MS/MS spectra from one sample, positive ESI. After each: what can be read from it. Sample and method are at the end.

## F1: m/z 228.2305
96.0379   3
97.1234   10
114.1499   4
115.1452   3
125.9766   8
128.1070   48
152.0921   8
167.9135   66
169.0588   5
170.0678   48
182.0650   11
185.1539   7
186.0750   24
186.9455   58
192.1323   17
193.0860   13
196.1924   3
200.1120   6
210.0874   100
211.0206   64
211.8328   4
Tentative composition C14H30NO+. Much of the strong signal is not assigned to this ion. Eluted at 5068 s.

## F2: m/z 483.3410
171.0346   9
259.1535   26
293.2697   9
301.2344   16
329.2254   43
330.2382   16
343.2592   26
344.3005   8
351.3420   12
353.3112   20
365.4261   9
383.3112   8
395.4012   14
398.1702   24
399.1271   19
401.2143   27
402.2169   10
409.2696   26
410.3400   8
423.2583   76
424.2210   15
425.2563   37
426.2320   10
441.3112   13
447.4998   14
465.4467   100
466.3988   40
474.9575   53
Tentative composition C29H48NaO4+. Another ion of the same compound would help confirm this. Eluted at 5075 s.

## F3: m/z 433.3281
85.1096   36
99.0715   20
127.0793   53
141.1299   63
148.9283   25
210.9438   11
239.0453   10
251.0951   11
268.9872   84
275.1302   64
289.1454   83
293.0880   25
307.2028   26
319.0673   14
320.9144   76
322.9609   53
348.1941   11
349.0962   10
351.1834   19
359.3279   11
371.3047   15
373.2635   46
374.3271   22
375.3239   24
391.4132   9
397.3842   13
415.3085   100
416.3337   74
Tentative composition C27H45O4+. Much of the strong signal is not assigned to this ion. Eluted at 5076 s.

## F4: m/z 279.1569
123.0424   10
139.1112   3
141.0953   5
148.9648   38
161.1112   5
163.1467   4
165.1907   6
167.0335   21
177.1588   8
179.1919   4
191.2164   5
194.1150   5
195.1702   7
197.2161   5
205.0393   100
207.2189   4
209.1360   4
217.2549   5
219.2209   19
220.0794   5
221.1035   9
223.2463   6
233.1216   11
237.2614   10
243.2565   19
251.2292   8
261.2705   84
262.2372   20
Ion formula C16H23O4+; adduct and structure open. A better scan would help confirm this. Much of the strong signal is not assigned to this ion. Eluted at 5083 s.

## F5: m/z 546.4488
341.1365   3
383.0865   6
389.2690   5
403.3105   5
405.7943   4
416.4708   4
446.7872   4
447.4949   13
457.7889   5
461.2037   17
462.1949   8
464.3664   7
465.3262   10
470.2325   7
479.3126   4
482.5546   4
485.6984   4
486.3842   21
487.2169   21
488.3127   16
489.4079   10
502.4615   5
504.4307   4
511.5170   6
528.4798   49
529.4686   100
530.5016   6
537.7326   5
Tentative composition C34H60NO4+. A better scan would help confirm this. Much of the strong signal is not assigned to this ion. Eluted at 5087 s.

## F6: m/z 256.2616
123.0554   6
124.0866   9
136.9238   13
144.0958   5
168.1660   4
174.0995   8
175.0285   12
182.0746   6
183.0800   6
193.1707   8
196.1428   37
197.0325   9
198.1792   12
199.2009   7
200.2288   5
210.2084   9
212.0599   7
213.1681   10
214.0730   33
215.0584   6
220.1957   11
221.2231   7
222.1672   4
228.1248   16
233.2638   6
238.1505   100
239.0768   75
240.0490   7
Tentative composition C16H34NO+. Much of the strong signal is not assigned to this ion. Eluted at 5092 s.

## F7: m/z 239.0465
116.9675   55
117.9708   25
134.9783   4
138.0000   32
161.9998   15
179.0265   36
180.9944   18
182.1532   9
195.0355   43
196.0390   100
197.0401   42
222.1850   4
Tentative composition C10H11N2O3S+. A better scan would help confirm this. Eluted at 5096 s.

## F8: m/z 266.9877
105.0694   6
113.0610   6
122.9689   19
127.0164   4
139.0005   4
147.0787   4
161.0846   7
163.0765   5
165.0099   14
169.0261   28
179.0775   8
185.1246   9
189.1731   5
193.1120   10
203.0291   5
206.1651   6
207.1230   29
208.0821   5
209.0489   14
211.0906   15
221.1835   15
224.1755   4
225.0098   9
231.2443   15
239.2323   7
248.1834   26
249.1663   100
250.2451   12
Likely inorganic or metal-containing ion. A better scan would help confirm this. Estimated probability 0.78. Eluted at 5100 s.

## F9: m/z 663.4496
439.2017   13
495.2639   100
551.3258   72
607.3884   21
Tentatively Tris(2,4-di-tert-butylphenyl)phosphate, CC(C)(C)c1ccc(OP(=O)(Oc2ccc(C(C)(C)C)cc2C(C)(C)C)Oc2ccc(C(C)(C)C)cc2C(C)(C)C)c(C(C)(C)C)c1 (C42H63O4P, [M+H]+). Class: Organic phosphoric acids and derivatives. Estimated probability 0.54. Eluted at 5100 s.
Peak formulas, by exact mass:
- 607.3884 = C38H56O4P+ (C4H8 lost)
- 551.3258 = C34H48O4P+ (C8H16 lost)
- 495.2639 = C30H40O4P+ (C12H24 lost)
- 439.2017 = C26H32O4P+
Possible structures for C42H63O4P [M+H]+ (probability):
- Tris(2,4-di-tert-butylphenyl)phosphate, CC(C)(C)c1ccc(OP(=O)(Oc2ccc(C(C)(C)C)cc2C(C)(C)C)Oc2ccc(C(C)(C)C)cc2C(C)(C)C)c(C(C)(C)C)c1 0.54
- tris(3,5-ditert-butylphenyl) phosphate, CC(C)(C)c1cc(OP(=O)(Oc2cc(C(C)(C)C)cc(C(C)(C)C)c2)Oc2cc(C(C)(C)C)cc(C(C)(C)C)c2)cc(C(C)(C)C)c1 0.04
- other 0.42

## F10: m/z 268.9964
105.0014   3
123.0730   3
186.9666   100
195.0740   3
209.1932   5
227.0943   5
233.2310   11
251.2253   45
Probably not a sample metabolite as such: salt cluster ion, C6H9O6Na4+. A better scan would help confirm this. Estimated probability 0.95. Eluted at 5105 s.

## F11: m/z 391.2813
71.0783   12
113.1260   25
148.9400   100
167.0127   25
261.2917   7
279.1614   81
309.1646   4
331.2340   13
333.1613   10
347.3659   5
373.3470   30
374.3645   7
Ion C24H39O4+, likely [M+H]+ of C24H38O4; structure open. Much of the strong signal is not assigned to this ion. Eluted at 5112 s.

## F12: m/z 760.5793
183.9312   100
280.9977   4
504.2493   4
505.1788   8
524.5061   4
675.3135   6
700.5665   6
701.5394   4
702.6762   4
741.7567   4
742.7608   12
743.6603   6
Tentative composition C42H83NO8P+. Much of the strong signal is not assigned to this ion. Eluted at 5113 s.

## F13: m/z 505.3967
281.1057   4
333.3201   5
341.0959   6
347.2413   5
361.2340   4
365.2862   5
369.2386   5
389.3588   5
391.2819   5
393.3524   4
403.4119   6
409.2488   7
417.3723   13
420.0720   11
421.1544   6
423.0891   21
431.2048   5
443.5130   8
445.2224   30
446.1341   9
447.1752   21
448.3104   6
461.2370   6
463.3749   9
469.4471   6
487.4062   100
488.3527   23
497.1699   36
Tentative composition C30H53N2O4+. A better scan would help confirm this. Much of the strong signal is not assigned to this ion. Eluted at 5117 s.

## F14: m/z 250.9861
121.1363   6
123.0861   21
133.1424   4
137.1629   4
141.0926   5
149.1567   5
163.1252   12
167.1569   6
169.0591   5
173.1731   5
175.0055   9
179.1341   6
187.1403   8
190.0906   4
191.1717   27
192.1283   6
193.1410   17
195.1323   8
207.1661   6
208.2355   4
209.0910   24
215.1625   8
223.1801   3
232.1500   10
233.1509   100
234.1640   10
Likely inorganic or metal-containing ion. A better scan would help confirm this. Estimated probability 0.78. Eluted at 5120 s.

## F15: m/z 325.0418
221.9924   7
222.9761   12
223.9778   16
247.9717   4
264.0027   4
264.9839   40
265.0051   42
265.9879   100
Probably not a sample metabolite as such: calcium adduct ion, CaC16H15NO2S+. Estimated probability 0.63. Eluted at 5123 s.

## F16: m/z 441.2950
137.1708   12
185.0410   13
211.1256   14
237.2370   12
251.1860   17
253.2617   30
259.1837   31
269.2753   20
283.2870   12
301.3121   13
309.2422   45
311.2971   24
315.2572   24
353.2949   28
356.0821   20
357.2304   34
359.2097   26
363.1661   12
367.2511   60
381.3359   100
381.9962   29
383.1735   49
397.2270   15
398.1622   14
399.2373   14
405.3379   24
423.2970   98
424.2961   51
Tentative composition C26H42NaO4+. Another ion of the same compound would help confirm this. Eluted at 5129 s.

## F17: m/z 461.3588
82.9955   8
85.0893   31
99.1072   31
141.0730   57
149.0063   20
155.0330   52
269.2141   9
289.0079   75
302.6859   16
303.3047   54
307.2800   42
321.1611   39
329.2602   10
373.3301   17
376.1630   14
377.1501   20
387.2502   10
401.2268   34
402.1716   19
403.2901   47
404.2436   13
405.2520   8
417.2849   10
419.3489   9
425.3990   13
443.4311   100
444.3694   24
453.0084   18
Tentative composition C29H49O4+. A better scan would help confirm this. Much of the strong signal is not assigned to this ion. Eluted at 5131 s.

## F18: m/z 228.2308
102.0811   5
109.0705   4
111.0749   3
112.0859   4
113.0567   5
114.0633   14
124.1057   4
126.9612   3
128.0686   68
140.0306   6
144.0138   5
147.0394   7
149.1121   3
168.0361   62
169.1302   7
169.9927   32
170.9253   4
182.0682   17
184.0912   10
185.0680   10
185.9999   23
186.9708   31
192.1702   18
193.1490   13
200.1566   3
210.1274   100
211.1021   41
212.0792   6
Tentative composition C14H30NO+. A better scan would help confirm this. Much of the strong signal is not assigned to this ion. Eluted at 5137 s.

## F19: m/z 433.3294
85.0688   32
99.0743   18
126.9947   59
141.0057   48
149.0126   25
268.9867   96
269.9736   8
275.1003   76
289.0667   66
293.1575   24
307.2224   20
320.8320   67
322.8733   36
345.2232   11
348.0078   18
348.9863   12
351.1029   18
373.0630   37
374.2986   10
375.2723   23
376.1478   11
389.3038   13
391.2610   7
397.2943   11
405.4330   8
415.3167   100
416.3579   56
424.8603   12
Tentative composition C27H45O4+. A better scan would help confirm this. Much of the strong signal is not assigned to this ion. Eluted at 5138 s.

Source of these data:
Sample origin: Homo sapiens
MS platform: LTQ Orbitrap Velos
Sample metadata: time: 0 hours; material: Calu-3 2B4 cells; treatment: MERS-CoV expressing RFP infection; method: lipidomics, positive mode
Data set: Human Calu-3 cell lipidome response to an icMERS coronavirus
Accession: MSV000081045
